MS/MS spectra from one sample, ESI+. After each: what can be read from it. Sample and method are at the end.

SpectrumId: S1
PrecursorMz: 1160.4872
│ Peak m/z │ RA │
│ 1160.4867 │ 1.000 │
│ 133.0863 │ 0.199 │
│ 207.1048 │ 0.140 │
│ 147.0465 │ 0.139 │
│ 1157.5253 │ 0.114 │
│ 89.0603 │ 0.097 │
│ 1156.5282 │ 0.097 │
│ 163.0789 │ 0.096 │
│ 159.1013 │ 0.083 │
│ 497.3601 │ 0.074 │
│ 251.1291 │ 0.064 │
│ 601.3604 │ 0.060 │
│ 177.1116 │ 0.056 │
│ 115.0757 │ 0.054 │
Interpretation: Low-mass fragments fit 115.0757 C6H11O2+, 89.0603 C4H9O2+. No confident formula. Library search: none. tR 499 s.

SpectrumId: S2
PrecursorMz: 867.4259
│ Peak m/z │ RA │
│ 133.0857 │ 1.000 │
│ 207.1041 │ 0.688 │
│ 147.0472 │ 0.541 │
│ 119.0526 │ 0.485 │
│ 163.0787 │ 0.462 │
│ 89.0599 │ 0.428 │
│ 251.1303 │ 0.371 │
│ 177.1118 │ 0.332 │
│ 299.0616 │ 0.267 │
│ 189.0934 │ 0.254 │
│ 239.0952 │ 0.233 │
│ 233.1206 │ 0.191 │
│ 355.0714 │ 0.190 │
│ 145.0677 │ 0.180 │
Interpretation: Low-mass fragments fit 89.0599 C4H9O2+. No confident formula. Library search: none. tR 540 s.

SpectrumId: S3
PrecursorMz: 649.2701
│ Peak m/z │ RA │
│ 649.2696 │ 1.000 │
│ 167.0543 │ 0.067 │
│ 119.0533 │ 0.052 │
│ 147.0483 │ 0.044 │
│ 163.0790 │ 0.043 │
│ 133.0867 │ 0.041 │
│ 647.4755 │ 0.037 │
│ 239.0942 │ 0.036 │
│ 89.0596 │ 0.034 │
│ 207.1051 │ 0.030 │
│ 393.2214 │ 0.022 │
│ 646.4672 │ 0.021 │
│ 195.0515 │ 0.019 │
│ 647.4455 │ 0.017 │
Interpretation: Low-mass fragments fit 89.0596 C4H9O2+. No confident formula. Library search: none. tR 549 s.

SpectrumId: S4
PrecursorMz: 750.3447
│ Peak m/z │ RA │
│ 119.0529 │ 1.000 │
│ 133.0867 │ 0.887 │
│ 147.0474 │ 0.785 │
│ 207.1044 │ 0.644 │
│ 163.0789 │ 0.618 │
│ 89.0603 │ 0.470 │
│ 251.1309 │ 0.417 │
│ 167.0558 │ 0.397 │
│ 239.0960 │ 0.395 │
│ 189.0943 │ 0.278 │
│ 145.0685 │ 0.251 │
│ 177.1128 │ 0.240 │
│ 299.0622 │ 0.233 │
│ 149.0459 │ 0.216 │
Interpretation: Low-mass fragments fit 89.0603 C4H9O2+. No confident formula. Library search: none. tR 571 s.

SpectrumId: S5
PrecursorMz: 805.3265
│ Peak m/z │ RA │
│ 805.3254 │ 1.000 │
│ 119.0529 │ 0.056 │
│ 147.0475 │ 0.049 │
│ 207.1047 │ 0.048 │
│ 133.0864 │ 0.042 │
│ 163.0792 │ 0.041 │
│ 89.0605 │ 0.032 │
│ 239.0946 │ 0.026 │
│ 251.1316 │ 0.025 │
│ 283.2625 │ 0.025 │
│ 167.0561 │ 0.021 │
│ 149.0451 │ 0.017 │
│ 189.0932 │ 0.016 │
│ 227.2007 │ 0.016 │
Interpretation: Low-mass fragments fit 89.0605 C4H9O2+. No confident formula. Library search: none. tR 576 s.

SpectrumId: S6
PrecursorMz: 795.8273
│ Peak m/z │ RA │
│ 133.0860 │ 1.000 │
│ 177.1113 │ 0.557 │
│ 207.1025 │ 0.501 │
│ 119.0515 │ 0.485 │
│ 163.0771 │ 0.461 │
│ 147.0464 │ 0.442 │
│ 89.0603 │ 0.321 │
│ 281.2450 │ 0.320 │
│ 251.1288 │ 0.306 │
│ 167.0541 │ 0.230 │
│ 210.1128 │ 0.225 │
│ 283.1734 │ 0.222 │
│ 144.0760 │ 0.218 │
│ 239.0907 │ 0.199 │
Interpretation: Low-mass fragments fit 144.0760 C5H10N3O2+, 89.0603 C4H9O2+. No confident formula. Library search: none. tR 583 s.

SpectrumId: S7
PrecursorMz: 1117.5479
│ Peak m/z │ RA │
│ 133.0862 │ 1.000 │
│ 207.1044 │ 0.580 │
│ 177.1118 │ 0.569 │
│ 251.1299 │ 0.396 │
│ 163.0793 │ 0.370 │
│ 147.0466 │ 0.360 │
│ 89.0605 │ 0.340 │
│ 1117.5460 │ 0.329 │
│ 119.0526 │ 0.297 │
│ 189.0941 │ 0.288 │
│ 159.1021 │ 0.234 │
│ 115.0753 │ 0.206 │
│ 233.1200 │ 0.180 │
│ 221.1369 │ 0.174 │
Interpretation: Low-mass fragments fit 159.1021 C8H15O3+, 89.0605 C4H9O2+. No confident formula. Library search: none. tR 584 s.

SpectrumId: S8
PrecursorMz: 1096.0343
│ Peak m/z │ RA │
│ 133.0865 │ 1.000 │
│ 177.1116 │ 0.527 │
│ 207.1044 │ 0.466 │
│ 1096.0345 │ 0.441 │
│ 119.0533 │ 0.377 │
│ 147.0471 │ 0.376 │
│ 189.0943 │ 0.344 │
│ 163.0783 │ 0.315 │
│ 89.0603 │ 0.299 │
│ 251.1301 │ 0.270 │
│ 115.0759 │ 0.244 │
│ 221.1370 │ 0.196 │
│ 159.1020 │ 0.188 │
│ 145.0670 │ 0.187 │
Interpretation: Low-mass fragments fit 159.1020 C8H15O3+, 115.0759 C6H11O2+, 89.0603 C4H9O2+. No confident formula. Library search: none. tR 584 s.

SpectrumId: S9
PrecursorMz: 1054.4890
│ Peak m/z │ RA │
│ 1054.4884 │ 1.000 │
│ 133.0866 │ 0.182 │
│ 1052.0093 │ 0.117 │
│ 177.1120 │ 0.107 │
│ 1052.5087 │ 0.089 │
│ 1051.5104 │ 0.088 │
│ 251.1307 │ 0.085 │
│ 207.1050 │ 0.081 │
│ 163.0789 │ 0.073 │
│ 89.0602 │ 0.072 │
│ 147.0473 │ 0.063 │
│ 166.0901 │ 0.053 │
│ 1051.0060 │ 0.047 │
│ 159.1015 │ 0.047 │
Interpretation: Low-mass fragments fit 89.0602 C4H9O2+. No confident formula. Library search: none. tR 586 s.

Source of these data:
Organism: Homo sapiens
MS platform: maXis
This injection: method: reverse phase C18, ESI positive, maXis Impact HD; extract: methanol 100%; side: Left; clinical group: transplant recipients, chronic illness; treatment: immunosuppressant therapy after organ transplant; material: hand skin swab; time: clinic visit
Dataset: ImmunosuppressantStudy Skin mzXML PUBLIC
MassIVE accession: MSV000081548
